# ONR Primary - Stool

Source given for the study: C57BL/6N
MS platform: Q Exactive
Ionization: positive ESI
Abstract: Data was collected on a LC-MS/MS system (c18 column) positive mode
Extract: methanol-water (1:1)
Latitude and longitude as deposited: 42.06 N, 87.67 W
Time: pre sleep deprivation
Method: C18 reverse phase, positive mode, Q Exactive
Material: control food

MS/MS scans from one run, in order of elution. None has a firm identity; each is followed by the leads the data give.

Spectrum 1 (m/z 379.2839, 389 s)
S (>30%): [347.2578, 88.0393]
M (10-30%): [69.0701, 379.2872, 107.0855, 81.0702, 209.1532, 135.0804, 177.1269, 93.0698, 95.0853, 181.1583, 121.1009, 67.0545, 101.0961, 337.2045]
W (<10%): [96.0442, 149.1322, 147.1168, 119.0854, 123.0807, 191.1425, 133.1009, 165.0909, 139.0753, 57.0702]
Ion C23H39O4+, likely [M+H]+ of C23H38O4; structure open. Confidence 0.80.
Peak formulas, by exact mass: 379.2872 precursor | 347.2578 C22H35O3+ | 209.1532 C13H21O2+ | 191.1425 C13H19O+ | 181.1583 C12H21O+ | 177.1269 C12H17O+ | 165.0909 C10H13O2+ | 149.1322 C11H17+ | 147.1168 C11H15+ | 139.0753 C8H11O2+ | 135.0804 C9H11O+ | 133.1009 C10H13+ | 123.0807 C8H11O+ | 121.1009 C9H13+ | 119.0854 C9H11+ | 107.0855 C8H11+ | 101.0961 C6H13O+ | 95.0853 C7H11+ | 93.0698 C7H9+ | 81.0702 C6H9+ | 69.0701 C5H9+ | 67.0545 C5H7+ | 57.0702 C4H9+

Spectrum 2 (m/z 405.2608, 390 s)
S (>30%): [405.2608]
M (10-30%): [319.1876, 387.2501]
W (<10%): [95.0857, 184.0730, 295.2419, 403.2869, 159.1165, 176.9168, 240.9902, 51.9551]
Candidate ion formulas, none certain: C22H38NaO5+ (score 0.16, explains 62%). Precursor loses H2O to 387.2501. Low-mass fragments fit 159.1165 C12H15+, 95.0857 C7H11+.

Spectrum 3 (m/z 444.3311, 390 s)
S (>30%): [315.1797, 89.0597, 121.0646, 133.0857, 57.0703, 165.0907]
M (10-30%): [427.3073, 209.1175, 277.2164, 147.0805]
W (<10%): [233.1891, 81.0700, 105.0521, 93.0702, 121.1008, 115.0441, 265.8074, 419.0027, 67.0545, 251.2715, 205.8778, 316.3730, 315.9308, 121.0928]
[M+NH4]+ of C24H42O6, probably CC(C)(C)CC(C)(C)c1ccc(OCCOCCOCCOCCOCCO)cc1. Likely class: Benzene and substituted derivatives. Confidence 0.76.
Possible structures for C24H42O6 [M+NH4]+ (probability): CC(C)(C)CC(C)(C)c1ccc(OCCOCCOCCOCCOCCO)cc1, p=0.76 | none of these, p=0.24
Peak formulas, by exact mass: 315.1797 C16H27O6+ from *c1ccc(OCCOCCOCCOCCOCCO)cc1 | 233.1891 C16H25O+ from *CCOc1ccc(C(C)(C)CC(C)(C)C)cc1 | 209.1175 C12H17O3+ | 165.0907 C10H13O2+ | 147.0805 C10H11O+ | 121.1008 C9H13+ | 121.0646 C8H9O+ | 93.0702 C7H9+ | 81.0700 C6H9+ | 67.0545 C5H7+ | 57.0703 C4H9+ from *C(C)(C)C

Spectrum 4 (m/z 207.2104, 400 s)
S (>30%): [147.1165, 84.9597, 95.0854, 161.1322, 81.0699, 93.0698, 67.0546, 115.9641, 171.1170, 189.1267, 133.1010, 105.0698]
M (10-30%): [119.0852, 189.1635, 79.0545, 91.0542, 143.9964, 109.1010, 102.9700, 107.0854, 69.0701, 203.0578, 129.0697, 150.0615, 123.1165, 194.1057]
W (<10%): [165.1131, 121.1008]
The ion is C15H27+. Some main peaks are unassigned, so the spectrum may be mixed.

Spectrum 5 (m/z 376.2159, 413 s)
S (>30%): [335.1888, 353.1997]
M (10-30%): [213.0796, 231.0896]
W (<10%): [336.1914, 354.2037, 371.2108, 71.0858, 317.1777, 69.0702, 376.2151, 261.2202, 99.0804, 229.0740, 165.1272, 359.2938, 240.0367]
Low-mass fragments fit 99.0804 C6H11O+, 71.0858 C5H11+, 69.0702 C5H9+.

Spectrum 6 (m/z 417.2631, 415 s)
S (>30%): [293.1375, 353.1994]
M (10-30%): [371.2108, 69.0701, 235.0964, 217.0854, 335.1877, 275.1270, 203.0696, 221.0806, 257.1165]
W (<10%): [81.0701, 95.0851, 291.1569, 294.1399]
Ion C25H37O5+, likely [M+H]+ of C25H36O5; structure open. Confidence 0.88.
Possible structures for C25H36O5 [M+H]+ (probability): Colupox a, CC(C)=CCC1(CC=C(C)C)C(=O)C(C(=O)C(C)C)=C2OC(C(C)(C)O)CC2=C1O, p=0.53 | CC(C)=CCC1=C2OC(C(C)(C)O)CC2(CC=C(C)C)C(=O)C(C(=O)C(C)C)=C1O, p=0.07 | Colupox b, CC(C)=CCC12CC(C(C)C)OC1=C(CC1OC1(C)C)C(O)=C(C(=O)C(C)C)C2=O, p=0.03 | none of these, p=0.37
Peak formulas, by exact mass: 293.1375 C16H21O5+ | 275.1270 C16H19O4+ | 257.1165 C16H17O3+ | 235.0964 C13H15O4+ | 221.0806 C12H13O4+ | 217.0854 C13H13O3+ | 203.0696 C12H11O3+ | 95.0851 C7H11+ | 81.0701 C6H9+ | 69.0701 C5H9+

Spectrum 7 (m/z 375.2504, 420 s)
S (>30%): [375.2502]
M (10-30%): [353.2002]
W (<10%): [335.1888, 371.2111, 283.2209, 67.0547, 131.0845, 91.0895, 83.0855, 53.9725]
Low-mass fragments fit 83.0855 C6H11+, 67.0547 C5H7+.

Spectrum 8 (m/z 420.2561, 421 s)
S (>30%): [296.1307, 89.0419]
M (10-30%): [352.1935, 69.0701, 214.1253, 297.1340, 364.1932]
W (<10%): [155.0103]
Candidate ion formulas, none certain: C24H38NO3S+ (score 0.80, explains 76%). If right, neutral C24H37NO3S, [M+H]+. Assuming C24H38NO3S+: assigned ions: 364.1932 C20H30NO3S+, 352.1935 C19H30NO3S+, 296.1307 C15H22NO3S+, 214.1253 C11H20NOS+, 89.0419 C4H9S+, 69.0701 C5H9+. Precursor loses C4H8 to 364.1932, C5H8 to 352.1935.

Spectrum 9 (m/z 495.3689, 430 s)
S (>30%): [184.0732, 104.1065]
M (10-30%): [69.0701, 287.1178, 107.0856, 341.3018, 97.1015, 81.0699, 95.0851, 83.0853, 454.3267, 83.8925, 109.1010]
Low-mass fragments fit 109.1010 C8H13+, 107.0856 C8H11+, 104.1065 C5H14NO+, 97.1015 C7H13+, 95.0851 C7H11+, 83.0853 C6H11+, 81.0699 C6H9+, 69.0701 C5H9+. Possible markers: 104.1065 (choline).

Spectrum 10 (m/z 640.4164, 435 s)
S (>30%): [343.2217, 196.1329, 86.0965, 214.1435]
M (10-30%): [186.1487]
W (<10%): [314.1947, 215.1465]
[M+H]+ of C33H57N3O9, probably Enniatin B, CC(C)C1OC(=O)C(C(C)C)N(C)C(=O)C(C(C)C)OC(=O)C(C(C)C)N(C)C(=O)C(C(C)C)OC(=O)C(C(C)C)N(C)C1=O. Likely class: Peptidomimetics. Confidence 0.86.
Possible structures for C33H57N3O9 [M+H]+ (probability): Enniatin B, CC(C)C1OC(=O)C(C(C)C)N(C)C(=O)C(C(C)C)OC(=O)C(C(C)C)N(C)C(=O)C(C(C)C)OC(=O)C(C(C)C)N(C)C1=O, p=0.86 | none of these, p=0.14
Peak formulas, by exact mass: 343.2217 C17H31N2O5+ | 314.1947 C16H28NO5+ | 214.1435 C11H20NO3+ | 196.1329 C11H18NO2+ | 186.1487 C10H20NO2+ | 86.0965 C5H12N+

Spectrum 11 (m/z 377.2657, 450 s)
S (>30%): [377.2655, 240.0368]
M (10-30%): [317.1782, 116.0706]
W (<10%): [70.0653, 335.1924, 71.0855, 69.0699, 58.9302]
Low-mass fragments fit 116.0706 C5H10NO2+, 71.0855 C5H11+, 70.0653 C4H8N+, 69.0699 C5H9+. Possible markers: 70.0653 (proline immonium).

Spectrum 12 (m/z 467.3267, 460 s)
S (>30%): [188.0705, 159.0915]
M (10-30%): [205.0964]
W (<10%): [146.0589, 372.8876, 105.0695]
Ion C29H43N2O3+, likely [M+H]+ of C29H42N2O3; structure open. Likely class: Carboxylic acids and derivatives. Confidence 0.87.
Peak formulas, by exact mass: 205.0964 C11H13N2O2+ | 188.0705 C11H10NO2+ | 159.0915 C10H11N2+ | 105.0695 C8H9+

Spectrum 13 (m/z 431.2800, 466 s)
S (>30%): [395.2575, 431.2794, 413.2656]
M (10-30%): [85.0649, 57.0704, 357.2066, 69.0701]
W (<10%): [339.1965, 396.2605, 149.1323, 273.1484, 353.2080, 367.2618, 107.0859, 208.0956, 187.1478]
Low-mass fragments fit 149.1323 C11H17+, 107.0859 C8H11+, 85.0649 C5H9O+, 69.0701 C5H9+, 57.0704 C4H9+.

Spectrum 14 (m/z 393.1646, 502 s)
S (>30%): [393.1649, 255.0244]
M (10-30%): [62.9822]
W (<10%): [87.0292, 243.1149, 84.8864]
Candidate ion formulas, none certain: C22H30ClO2S+ (score 0.13, explains 59%).

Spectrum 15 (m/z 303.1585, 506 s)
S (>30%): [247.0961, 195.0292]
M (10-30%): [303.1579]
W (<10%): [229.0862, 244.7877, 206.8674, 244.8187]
Best ion formula, uncertain: C18H23O4+. A better scan would help confirm this. Confidence 0.85.
Possible structures for C18H22O4 [M+H]+ (probability): terbucromil, CC(C)(C)c1cc(C(C)(C)C)c2oc(C(=O)O)cc(=O)c2c1, p=0.28 | CCC(C)c1cc(=O)c2c(O)cc(O)c(CC=C(C)C)c2o1, p=0.06 | none of these, p=0.66
Peak formulas, by exact mass: 303.1579 precursor | 247.0961 C14H15O4+ | 229.0862 C14H13O3+

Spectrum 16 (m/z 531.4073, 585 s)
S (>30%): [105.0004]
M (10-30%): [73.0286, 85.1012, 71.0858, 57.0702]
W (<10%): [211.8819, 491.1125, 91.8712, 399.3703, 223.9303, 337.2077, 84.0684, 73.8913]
Best ion formula, uncertain: C30H59O5S+. Confidence 0.66.
Possible structures for C30H58O5S [M+H]+ (probability): Didodecyl 3,3'-sulphinylbispropionate, CCCCCCCCCCCCOC(=O)CC[S+]([O-])CCC(=O)OCCCCCCCCCCCC, p=0.28 | CCCCCCCCCCCCOC(=O)CCSCCC(=O)OCCCCCCCCCCCCO (in silico), p=0.03 | none of these, p=0.69
Peak formulas, by exact mass: 105.0004 C3H5O2S+ | 85.1012 C6H13+ | 73.0286 C3H5O2+ | 71.0858 C5H11+ | 57.0702 C4H9+

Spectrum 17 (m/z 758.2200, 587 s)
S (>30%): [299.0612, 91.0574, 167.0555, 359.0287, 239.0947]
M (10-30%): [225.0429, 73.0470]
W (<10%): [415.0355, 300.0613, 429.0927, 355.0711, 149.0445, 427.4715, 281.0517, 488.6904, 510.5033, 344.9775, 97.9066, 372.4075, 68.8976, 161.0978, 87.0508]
Reads as siloxane background ion. Confidence 0.95.

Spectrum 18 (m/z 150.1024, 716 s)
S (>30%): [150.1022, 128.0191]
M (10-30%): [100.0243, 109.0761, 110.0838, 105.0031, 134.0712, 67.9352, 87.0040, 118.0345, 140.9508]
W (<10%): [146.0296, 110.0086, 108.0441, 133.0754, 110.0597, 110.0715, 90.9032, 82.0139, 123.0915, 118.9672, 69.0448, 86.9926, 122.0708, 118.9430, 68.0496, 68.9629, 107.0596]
Best ion formula, uncertain: C8H12N3+.

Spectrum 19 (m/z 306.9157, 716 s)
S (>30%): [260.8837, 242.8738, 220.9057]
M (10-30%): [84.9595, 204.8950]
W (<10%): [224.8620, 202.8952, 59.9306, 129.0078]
Reads as inorganic or metal-containing ion. Confidence 0.80.

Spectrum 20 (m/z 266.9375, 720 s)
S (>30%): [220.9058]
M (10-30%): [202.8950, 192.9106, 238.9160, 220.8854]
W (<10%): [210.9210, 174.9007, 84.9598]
Reads as inorganic or metal-containing ion. Confidence 0.80.
